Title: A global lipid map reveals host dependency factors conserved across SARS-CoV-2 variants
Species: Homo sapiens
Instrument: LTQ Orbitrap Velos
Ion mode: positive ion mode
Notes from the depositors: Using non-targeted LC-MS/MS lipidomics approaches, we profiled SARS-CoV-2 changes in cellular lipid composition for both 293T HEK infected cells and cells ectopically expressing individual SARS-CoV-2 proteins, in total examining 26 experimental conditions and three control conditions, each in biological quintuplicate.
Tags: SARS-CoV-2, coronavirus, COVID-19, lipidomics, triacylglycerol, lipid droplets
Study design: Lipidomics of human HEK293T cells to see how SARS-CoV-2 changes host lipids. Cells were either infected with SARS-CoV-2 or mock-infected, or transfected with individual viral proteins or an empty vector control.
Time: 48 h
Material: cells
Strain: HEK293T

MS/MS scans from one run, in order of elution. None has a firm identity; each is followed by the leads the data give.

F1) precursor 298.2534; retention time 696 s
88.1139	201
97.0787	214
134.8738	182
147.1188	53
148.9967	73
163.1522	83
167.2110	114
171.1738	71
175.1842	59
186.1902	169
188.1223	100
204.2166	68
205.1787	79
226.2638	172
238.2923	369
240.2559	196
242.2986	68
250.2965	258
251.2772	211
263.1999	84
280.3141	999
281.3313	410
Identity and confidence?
The ion is C21H32N+. A better scan would help confirm this. Some main peaks are unassigned, so the spectrum may be mixed.

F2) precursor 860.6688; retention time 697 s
97.1012	106	C7H13+
111.1166	56	C8H15+
117.0911	145	C6H13O2+
131.0701	59	C6H11O3+
133.0861	999	C6H13O3+
177.1124	233	C8H17O4+
What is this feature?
Tentatively CCCCCCCCCCCCCCCCCCOCCOCCOCCOCCOCCOCCOCCOCCOCCOCCOCCOCCOCCO or a related isomer (C44H90O14, [M+NH4]+).
Structure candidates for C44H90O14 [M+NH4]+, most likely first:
54% CCCCCCCCCCCCCCCCCCOCCOCCOCCOCCOCCOCCOCCOCCOCCOCCOCCOCCOCCO
46% not listed

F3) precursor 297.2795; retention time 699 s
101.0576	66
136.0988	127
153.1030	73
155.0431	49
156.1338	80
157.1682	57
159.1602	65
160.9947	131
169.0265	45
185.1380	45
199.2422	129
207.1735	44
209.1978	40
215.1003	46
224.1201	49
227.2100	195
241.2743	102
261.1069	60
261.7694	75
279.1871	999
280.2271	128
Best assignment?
No confident formula. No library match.

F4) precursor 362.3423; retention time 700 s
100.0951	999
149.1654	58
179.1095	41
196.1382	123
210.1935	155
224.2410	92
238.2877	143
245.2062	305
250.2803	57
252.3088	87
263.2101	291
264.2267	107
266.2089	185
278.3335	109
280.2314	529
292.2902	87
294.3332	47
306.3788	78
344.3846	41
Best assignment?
The ion is C24H44NO+. A better scan would help confirm this. Some main peaks are unassigned, so the spectrum may be mixed.

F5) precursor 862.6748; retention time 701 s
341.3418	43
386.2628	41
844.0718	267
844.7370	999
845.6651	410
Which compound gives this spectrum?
Ion formula probably C44H94NO14+. What was isolated is the M+2 isotope of that ion.

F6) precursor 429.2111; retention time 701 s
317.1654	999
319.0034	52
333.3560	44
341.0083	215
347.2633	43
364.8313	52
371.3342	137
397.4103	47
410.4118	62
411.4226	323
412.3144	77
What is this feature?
Ion formula probably C20H38NaO4S2+. A better scan would help confirm this. Some main peaks are unassigned, so the spectrum may be mixed.

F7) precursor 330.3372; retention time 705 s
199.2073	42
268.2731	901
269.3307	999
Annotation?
Ion formula probably C20H44NO2+.

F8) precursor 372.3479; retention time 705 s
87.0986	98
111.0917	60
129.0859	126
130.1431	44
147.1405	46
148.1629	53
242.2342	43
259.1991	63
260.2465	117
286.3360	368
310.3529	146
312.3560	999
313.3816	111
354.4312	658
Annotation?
Ion formula probably C22H46NO3+. Some main peaks are unassigned, so the spectrum may be mixed.

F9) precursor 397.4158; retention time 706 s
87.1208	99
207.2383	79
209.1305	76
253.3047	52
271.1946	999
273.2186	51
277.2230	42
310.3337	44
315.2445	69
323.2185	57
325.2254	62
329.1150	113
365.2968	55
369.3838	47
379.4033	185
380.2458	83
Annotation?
Ion formula probably C25H53N2O+. A better scan would help confirm this. Some main peaks are unassigned, so the spectrum may be mixed.

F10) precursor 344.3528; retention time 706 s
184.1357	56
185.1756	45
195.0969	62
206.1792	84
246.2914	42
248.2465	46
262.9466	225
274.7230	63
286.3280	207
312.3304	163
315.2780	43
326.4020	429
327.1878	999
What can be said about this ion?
Ion formula probably C21H46NO2+. Some main peaks are unassigned, so the spectrum may be mixed.

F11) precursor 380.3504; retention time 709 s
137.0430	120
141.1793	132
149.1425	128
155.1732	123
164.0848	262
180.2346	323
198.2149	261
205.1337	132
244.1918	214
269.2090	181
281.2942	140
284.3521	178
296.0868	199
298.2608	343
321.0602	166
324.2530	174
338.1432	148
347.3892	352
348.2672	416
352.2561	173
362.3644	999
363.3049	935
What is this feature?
The ion is C22H47NNaO2+. Another ion of the same compound would help confirm this. Some main peaks are unassigned, so the spectrum may be mixed.

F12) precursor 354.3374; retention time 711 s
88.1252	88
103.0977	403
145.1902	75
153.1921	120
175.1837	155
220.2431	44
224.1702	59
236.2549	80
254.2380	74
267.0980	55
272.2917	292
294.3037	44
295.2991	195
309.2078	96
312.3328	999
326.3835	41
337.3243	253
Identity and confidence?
Ion formula probably C22H44NO2+. Some main peaks are unassigned, so the spectrum may be mixed.

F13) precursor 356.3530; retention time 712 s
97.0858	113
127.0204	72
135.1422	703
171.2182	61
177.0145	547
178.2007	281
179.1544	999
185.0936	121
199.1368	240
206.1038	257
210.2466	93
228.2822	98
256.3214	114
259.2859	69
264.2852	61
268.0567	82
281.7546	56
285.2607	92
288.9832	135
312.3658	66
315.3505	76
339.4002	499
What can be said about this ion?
Ion formula probably C22H46NO2+. Some main peaks are unassigned, so the spectrum may be mixed.

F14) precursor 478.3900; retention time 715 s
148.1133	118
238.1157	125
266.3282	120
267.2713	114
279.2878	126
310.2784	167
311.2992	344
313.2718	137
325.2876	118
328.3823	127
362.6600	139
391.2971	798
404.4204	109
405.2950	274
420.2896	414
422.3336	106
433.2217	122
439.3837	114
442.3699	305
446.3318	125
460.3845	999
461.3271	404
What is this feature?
Ion formula probably C29H52NO4+. Some main peaks are unassigned, so the spectrum may be mixed.

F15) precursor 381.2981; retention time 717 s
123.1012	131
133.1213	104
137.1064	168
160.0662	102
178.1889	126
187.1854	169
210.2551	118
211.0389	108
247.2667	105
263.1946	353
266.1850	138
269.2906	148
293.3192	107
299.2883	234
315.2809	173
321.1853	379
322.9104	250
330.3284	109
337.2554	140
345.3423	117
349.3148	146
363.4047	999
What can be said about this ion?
Ion formula probably C21H42NaO4+. Another ion of the same compound would help confirm this. Some main peaks are unassigned, so the spectrum may be mixed.

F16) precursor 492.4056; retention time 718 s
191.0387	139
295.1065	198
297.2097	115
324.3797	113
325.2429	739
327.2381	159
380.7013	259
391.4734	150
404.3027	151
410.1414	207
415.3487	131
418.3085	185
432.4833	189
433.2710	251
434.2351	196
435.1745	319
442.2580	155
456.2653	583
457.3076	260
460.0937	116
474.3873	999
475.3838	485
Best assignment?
Ion formula probably C30H54NO4+. A better scan would help confirm this. Some main peaks are unassigned, so the spectrum may be mixed.

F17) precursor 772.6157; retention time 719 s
97.1014	113	C7H13+
111.1170	62	C8H15+
117.0913	120	C6H13O2+
131.0706	52	C6H11O3+
133.0862	999	C6H13O3+
175.0969	40	C8H15O4+
177.1125	267	C8H17O4+
184.0737	57
What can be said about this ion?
Tentatively CCCCCCCCCCCCCCCCCCOCCOCCOCCOCCOCCOCCOCCOCCOCCOCCOCCO or a related isomer (C40H82O12, [M+NH4]+).
Structure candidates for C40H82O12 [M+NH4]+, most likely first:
60% CCCCCCCCCCCCCCCCCCOCCOCCOCCOCCOCCOCCOCCOCCOCCOCCOCCO
40% not listed

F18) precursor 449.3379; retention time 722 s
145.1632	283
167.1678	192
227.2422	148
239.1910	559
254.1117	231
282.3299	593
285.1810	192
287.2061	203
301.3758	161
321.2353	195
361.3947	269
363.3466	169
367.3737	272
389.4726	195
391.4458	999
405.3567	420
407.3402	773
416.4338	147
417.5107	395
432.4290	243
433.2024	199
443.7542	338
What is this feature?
Ion formula probably C26H45N2O4+. A better scan would help confirm this. Some main peaks are unassigned, so the spectrum may be mixed.

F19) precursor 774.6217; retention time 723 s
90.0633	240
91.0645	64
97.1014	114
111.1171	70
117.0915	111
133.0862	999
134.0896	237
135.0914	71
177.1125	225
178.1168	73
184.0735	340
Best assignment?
Small ions: 133.0862 C6H13O3+, 117.0915 C6H13O2+, 111.1171 C8H15+, 97.1014 C7H13+. Commonly read as 133.0862 (polyethylene glycol unit), though other structures fit. No confident formula. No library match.

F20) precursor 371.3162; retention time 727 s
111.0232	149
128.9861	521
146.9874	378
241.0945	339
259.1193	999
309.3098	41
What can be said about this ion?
The ion is C22H43O4+. A better scan would help confirm this. Some main peaks are unassigned, so the spectrum may be mixed.

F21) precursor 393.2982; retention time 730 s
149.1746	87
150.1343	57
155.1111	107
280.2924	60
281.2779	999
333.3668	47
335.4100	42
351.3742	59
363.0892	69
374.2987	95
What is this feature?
The ion is C22H42NaO4+. Another ion of the same compound would help confirm this. Some main peaks are unassigned, so the spectrum may be mixed.

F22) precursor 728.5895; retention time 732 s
97.1013	91	C7H13+
111.1171	74	C8H15+
117.0913	103	C6H13O2+
133.0863	999
177.1126	296
Identity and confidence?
Tentatively CCCCCCCCCCCCCCCCCCOCCOCCOCCOCCOCCOCCOCCOCCOCCOCCO or a related isomer (C38H78O11, [M+NH4]+).
Structure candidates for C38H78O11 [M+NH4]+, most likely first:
63% CCCCCCCCCCCCCCCCCCOCCOCCOCCOCCOCCOCCOCCOCCOCCOCCO
37% not listed
